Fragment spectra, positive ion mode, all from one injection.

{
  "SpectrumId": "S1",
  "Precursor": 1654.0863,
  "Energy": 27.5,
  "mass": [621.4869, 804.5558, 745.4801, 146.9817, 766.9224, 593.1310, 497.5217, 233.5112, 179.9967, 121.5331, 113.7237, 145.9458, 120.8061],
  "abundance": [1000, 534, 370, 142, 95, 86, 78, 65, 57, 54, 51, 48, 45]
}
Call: Tentative composition C94H156N2NaO16P2+. This ion alone may not settle the call. Much of the strong signal is not assigned to this ion. Retention 8.8 min.

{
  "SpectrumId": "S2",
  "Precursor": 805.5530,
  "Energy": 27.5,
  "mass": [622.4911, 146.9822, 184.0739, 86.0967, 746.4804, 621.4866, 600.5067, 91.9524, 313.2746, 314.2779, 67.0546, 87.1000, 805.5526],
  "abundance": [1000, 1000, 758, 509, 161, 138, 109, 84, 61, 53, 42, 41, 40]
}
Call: Likely the lipid PC 38:7 (C46H78NO8P, [M+H]+). What was isolated is the M+1 isotope of that ion. Retention 8.7 min.

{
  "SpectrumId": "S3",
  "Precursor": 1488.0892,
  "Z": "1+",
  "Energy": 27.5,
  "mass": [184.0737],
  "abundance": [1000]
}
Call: Tentative composition C82H157N2O16P2+. Retention 8.8 min.

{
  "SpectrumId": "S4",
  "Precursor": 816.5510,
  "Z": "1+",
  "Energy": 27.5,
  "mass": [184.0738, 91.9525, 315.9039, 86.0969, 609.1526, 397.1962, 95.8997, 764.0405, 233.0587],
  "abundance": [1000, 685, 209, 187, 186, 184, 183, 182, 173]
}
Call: Main product ions: 184.0738 C5H15NO4P+, 86.0969 C5H12N+. Tentative composition C47H79NO8P+. Retention 8.8 min.

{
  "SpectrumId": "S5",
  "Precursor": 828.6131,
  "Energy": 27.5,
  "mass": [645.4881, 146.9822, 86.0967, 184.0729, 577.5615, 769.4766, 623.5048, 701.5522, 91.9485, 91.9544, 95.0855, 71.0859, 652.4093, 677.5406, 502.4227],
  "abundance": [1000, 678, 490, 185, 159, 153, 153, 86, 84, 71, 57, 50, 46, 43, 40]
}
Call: No annotation. The spectrum may be mixed. Retention 8.8 min.

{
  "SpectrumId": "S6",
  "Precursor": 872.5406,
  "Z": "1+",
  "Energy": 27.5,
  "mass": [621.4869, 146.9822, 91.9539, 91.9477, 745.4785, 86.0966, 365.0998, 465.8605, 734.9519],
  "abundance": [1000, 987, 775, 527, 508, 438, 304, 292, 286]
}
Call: Tentative composition C47H80NNaO10P+. This ion alone may not settle the call. Retention 8.7 min.

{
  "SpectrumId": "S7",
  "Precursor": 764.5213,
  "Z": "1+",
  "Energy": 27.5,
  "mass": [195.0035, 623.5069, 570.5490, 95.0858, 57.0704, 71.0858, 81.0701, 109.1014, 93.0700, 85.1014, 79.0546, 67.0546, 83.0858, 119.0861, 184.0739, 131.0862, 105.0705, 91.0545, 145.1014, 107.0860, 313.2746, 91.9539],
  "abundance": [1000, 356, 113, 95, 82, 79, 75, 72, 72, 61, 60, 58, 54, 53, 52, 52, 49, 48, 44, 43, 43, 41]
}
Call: Ion formula C43H75NO8P+; adduct and structure open. This scan alone may not settle the call. Retention 8.8 min.

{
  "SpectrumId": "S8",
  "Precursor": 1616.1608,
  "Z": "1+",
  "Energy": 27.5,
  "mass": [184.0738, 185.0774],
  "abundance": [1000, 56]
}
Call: Tentatively the lipid PC 38:5 (C46H82NO8P, [2M+H]+). This ion alone may not settle the call. Retention 9.0 min.

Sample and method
MS platform: Thermo Q Exactive Orbitrap
Run type: pooled QC
This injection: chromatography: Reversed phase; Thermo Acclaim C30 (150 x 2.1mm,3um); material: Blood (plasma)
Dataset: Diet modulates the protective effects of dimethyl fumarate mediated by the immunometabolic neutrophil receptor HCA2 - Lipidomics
